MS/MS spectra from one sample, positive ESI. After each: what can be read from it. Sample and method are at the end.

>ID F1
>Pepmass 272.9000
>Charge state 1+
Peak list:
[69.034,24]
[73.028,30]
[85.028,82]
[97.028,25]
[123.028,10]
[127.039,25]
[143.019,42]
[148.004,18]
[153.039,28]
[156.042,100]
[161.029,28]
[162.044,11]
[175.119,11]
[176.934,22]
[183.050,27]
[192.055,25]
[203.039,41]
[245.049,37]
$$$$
Fragments with one fitting formula: 69.034 C4H5O+. No confident formula. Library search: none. Retention time: 14 s.

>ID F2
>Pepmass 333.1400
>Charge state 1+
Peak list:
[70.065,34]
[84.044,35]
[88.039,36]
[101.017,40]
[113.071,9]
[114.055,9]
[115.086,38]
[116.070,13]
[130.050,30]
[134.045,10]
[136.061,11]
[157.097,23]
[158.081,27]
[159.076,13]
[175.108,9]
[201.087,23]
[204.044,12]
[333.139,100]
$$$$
Ion C12H21N4O7+, likely [M+H]+ of C12H20N4O7; structure open. Retention time: 20 s.
Annotated peaks: 333.139 = precursor; 201.087 = C8H13N2O4+; 175.108 = C7H15N2O3+; 159.076 = C6H11N2O3+; 158.081 = C7H12NO3+; 157.097 = C7H13N2O2+; 134.045 = C4H8NO4+; 130.050 = C5H8NO3+; 116.070 = C5H10NO2+; 115.086 = C5H11N2O+; 114.055 = C5H8NO2+; 113.071 = C5H9N2O+; 88.039 = C3H6NO2+; 84.044 = C4H6NO+; 70.065 = C4H8N+
Candidates for C12H20N4O7 [M+H]+, with the chance of each: CC(=O)NC(CCCNC(=N)NC(CC(=O)O)C(=O)O)C(=O)O (in silico) (0.22); something else (0.78)

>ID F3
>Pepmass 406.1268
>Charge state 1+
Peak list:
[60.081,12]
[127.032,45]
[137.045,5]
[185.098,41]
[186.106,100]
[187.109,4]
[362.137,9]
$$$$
Best ion formula, uncertain: C15H24N3O8S+. Retention time: 22 s.
Annotated peaks: 362.137 = C14H24N3O6S+ loss of CO2; 186.106 = C8H16N3S+; 127.032 = C5H7N2S+; 60.081 = C3H10N+

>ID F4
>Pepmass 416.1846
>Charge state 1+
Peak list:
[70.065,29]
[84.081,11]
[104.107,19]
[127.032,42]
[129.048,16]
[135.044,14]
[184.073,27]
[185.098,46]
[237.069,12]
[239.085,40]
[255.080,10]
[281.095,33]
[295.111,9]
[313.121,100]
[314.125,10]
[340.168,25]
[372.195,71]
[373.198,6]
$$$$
Precursor loses CO2 to 372.195. Fragments with one fitting formula: 104.107 C5H14NO+, 84.081 C5H10N+, 70.065 C4H8N+. Possible markers: 104.107 (choline), 70.065 (proline immonium). No confident formula. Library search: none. Retention time: 26 s.

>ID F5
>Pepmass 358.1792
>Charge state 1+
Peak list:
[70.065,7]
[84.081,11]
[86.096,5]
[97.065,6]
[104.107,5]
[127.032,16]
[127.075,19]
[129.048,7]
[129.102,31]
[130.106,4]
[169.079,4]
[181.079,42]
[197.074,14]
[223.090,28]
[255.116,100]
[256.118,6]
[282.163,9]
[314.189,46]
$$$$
Precursor loses CO2 to 314.189. Fragments with one fitting formula: 129.102 C6H13N2O+, 127.075 C7H11O2+, 104.107 C5H14NO+, 97.065 C6H9O+, 84.081 C5H10N+, 70.065 C4H8N+. Tentative formulas, best first: C16H28N3O4S+, score 0.14. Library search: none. Retention time: 27 s.

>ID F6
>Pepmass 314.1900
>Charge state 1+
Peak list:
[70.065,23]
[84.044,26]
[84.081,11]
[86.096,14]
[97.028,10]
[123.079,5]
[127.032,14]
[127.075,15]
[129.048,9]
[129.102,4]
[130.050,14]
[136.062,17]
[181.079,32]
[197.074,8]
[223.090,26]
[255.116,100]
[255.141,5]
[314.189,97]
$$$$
Fragments with one fitting formula: 127.075 C7H11O2+, 97.028 C5H5O2+, 86.096 C5H12N+, 84.081 C5H10N+, 84.044 C4H6NO+, 70.065 C4H8N+. Possible markers: 84.044 (glutamate or glutamine fragment), 70.065 (proline immonium). No confident formula. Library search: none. Retention time: 28 s.

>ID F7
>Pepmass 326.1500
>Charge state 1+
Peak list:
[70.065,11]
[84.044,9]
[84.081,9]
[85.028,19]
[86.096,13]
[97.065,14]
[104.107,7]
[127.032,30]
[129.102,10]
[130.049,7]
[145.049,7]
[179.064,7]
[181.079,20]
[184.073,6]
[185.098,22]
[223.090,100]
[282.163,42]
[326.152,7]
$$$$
Fragments with one fitting formula: 130.049 C5H8NO3+, 129.102 C6H13N2O+, 104.107 C5H14NO+, 97.065 C6H9O+, 86.096 C5H12N+, 85.028 C4H5O2+, 84.081 C5H10N+, 84.044 C4H6NO+, 70.065 C4H8N+. No confident formula. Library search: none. Retention time: 29 s.

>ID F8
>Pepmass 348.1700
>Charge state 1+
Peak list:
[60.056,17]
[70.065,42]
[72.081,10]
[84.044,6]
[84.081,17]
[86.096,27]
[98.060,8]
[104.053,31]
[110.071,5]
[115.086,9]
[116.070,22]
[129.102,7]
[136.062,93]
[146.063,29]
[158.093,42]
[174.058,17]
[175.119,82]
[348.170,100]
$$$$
Best ion formula, uncertain: C13H26N5O4S+. Retention time: 33 s.
Annotated peaks: 348.170 = precursor; 175.119 = C6H15N4O2+; 174.058 = C7H12NO2S+; 158.093 = C6H12N3O2+; 146.063 = C6H12NOS+; 136.062 = C5H6N5+; 129.102 = C6H13N2O+; 116.070 = C5H10NO2+; 115.086 = C5H11N2O+; 110.071 = C5H8N3+; 104.053 = C4H10NS+; 98.060 = C5H8NO+; 86.096 = C5H12N+; 84.081 = C5H10N+; 84.044 = C4H6NO+; 72.081 = C4H10N+; 70.065 = C4H8N+

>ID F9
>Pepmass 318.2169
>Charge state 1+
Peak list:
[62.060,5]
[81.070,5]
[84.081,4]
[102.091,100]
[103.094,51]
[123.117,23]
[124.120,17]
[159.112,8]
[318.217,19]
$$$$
Fragments with one fitting formula: 159.112 C7H15N2O2+, 123.117 C9H15+, 102.091 C5H12NO+, 81.070 C6H9+, 62.060 C2H8NO+. No confident formula. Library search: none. Retention time: 126 s.

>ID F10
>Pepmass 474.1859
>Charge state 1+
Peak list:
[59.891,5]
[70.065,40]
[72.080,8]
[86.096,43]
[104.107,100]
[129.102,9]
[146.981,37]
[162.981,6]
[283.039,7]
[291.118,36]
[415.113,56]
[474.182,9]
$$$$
Precursor loses C3H9N to 415.113. Fragments with one fitting formula: 104.107 C5H14NO+, 86.096 C5H12N+, 72.080 C4H10N+, 70.065 C4H8N+. Possible markers: 104.107 (choline), 86.096 (leucine or isoleucine immonium), 70.065 (proline immonium). No confident formula. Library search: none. Retention time: 132 s.

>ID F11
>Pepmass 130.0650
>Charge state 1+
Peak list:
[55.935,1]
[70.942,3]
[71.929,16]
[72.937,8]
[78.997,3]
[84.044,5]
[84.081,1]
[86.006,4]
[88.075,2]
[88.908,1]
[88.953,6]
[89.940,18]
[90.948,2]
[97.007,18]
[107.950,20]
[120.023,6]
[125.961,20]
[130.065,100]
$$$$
Best ion formula, uncertain: C9H8N+. Retention time: 142 s.

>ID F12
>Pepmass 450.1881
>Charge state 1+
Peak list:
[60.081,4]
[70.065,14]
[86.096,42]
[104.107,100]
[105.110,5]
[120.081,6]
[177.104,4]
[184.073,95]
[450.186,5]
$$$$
Fragments with one fitting formula: 120.081 C8H10N+, 104.107 C5H14NO+, 86.096 C5H12N+, 70.065 C4H8N+. Possible markers: 104.107 (choline). Tentative formulas, best first: C19H33NO9P+, score 0.39. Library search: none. Retention time: 144 s.

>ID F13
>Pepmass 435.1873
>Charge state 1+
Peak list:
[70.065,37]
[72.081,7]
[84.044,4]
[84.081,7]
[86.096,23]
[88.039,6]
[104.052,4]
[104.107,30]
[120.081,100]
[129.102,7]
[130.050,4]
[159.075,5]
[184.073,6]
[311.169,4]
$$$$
Fragments with one fitting formula: 120.081 C8H10N+, 104.107 C5H14NO+, 88.039 C3H6NO2+, 86.096 C5H12N+, 84.081 C5H10N+, 72.081 C4H10N+, 70.065 C4H8N+. Possible markers: 120.081 (phenylalanine immonium), 104.107 (choline), 70.065 (proline immonium). No confident formula. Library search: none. Retention time: 148 s.

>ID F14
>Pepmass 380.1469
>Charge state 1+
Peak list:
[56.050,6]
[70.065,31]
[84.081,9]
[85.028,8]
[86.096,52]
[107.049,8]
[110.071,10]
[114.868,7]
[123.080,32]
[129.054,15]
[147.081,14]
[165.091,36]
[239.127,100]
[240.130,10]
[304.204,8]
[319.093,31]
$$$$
Fragments with one fitting formula: 165.091 C10H13O2+, 123.080 C8H11O+, 110.071 C5H8N3+, 107.049 C7H7O+, 86.096 C5H12N+, 85.028 C4H5O2+, 84.081 C5H10N+, 70.065 C4H8N+, 56.050 C3H6N+. Possible markers: 86.096 (leucine or isoleucine immonium), 70.065 (proline immonium). Tentative formulas, best first: C20H23NNaO5+, score 0.08. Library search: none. Retention time: 152 s.

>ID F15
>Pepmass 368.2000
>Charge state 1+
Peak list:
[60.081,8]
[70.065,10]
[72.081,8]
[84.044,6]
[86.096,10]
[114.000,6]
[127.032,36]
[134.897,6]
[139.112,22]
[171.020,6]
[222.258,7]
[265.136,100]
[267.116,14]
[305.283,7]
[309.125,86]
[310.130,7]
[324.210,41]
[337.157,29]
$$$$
Precursor loses CH5N to 337.157, CO2 to 324.210. Fragments with one fitting formula: 139.112 C9H15O+, 86.096 C5H12N+, 84.044 C4H6NO+, 72.081 C4H10N+, 70.065 C4H8N+, 60.081 C3H10N+. Tentative formulas, best first: C18H30N3O3S+, score 0.10. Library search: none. Retention time: 152 s.

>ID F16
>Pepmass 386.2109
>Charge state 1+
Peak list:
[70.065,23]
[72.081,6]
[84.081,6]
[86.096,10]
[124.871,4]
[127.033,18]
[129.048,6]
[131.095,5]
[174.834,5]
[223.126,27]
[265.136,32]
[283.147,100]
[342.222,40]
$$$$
Precursor loses CO2 to 342.222. Fragments with one fitting formula: 86.096 C5H12N+, 84.081 C5H10N+, 72.081 C4H10N+, 70.065 C4H8N+. Possible markers: 70.065 (proline immonium). No confident formula. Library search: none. Retention time: 154 s.

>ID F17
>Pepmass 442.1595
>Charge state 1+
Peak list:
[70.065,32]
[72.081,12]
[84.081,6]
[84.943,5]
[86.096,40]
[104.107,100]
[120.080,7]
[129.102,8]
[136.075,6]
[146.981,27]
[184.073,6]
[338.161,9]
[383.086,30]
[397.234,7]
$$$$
Precursor loses C3H9N to 383.086. Tentative formulas, best first: C22H24N3O7+, score 0.82. The first would be C22H23N3O7 as [M+H]+. If C22H24N3O7+: fragments: 383.086 C19H15N2O7+, 136.075 C8H10NO+, 129.102 C6H13N2O+, 120.080 C8H10N+, 104.107 C5H14NO+, 86.096 C5H12N+, 84.081 C5H10N+, 72.081 C4H10N+, 70.065 C4H8N+. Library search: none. Retention time: 158 s.

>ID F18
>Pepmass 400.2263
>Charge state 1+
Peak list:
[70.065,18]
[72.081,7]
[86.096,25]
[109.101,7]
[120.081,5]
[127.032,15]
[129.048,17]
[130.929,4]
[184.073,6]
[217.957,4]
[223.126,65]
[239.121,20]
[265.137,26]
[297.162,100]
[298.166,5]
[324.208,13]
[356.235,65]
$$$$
Fragments with one fitting formula: 120.081 C8H10N+, 109.101 C8H13+, 86.096 C5H12N+, 72.081 C4H10N+, 70.065 C4H8N+. Possible markers: 70.065 (proline immonium). No confident formula. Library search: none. Retention time: 168 s.

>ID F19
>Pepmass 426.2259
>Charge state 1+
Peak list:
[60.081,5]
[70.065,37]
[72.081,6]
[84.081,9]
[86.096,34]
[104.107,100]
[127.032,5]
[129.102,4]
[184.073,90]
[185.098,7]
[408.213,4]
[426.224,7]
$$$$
Tentatively the lipid LPC 10:1;O (C18H36NO8P, [M+H]+). Retention time: 173 s.
Annotated peaks: 426.224 = precursor; 408.213 = C18H35NO7P+ loss of H2O; 184.073 = C5H15NO4P+; 104.107 = C5H14NO+; 86.096 = C5H12N+; 84.081 = C5H10N+; 72.081 = C4H10N+; 70.065 = C4H8N+; 60.081 = C3H10N+

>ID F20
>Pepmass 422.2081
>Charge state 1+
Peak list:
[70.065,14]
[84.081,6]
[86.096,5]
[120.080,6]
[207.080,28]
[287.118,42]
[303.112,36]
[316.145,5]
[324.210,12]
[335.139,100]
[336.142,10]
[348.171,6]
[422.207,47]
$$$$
Fragments with one fitting formula: 120.080 C8H10N+, 86.096 C5H12N+, 84.081 C5H10N+, 70.065 C4H8N+. No confident formula. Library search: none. Retention time: 175 s.

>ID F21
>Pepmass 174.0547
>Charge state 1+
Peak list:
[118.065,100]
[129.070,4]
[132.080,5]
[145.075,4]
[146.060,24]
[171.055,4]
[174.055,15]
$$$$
Best ion formula, uncertain: C10H8NO2+. The call may need more than this one scan. Retention time: 182 s.
Annotated peaks: 174.055 = precursor; 146.060 = C9H8NO+ loss of CO; 118.065 = C8H8N+ loss of C2O2

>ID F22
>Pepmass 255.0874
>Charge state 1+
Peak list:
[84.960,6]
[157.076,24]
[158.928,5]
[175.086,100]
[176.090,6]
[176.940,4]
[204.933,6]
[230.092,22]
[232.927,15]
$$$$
Fragments with one fitting formula: 157.076 C10H9N2+. Tentative formulas, best first: C13H11N4O2+, score 0.25. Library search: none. Retention time: 192 s.

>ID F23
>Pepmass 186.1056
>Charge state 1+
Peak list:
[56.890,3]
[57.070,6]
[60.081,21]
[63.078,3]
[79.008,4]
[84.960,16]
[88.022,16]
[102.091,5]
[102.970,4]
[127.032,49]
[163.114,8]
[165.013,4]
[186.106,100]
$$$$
Best ion formula, uncertain: C8H16N3S+. Possibly formed in the source. Retention time: 205 s.
Annotated peaks: 186.106 = precursor; 127.032 = C5H7N2S+ loss of C3H9N; 88.022 = C3H6NS+ loss of C5H10N2; 60.081 = C3H10N+; 57.070 = C4H9+

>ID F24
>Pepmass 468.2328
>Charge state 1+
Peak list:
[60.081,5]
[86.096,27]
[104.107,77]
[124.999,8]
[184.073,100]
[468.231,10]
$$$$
Tentatively the lipid LPC 12:2;O2 (C20H38NO9P, [M+H]+). Retention time: 211 s.
Annotated peaks: 468.231 = precursor; 184.073 = C5H15NO4P+; 124.999 = C2H6O4P+; 104.107 = C5H14NO+; 86.096 = C5H12N+; 60.081 = C3H10N+

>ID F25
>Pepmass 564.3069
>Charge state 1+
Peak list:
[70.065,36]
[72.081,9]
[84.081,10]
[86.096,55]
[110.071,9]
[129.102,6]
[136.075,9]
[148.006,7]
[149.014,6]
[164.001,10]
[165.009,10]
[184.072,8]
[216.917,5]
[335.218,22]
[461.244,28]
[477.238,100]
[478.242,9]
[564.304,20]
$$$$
Fragments with one fitting formula: 136.075 C8H10NO+, 110.071 C5H8N3+, 86.096 C5H12N+, 84.081 C5H10N+, 72.081 C4H10N+, 70.065 C4H8N+. Possible markers: 70.065 (proline immonium). No confident formula. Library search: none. Retention time: 219 s.

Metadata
Sample origin: Mus musculus
Mass spectrometer: Q Exactive
Preparation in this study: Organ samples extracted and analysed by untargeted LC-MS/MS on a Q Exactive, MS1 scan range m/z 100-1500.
Sample metadata: sex: female
Study: ABX 3D Mouse Plates 22-28
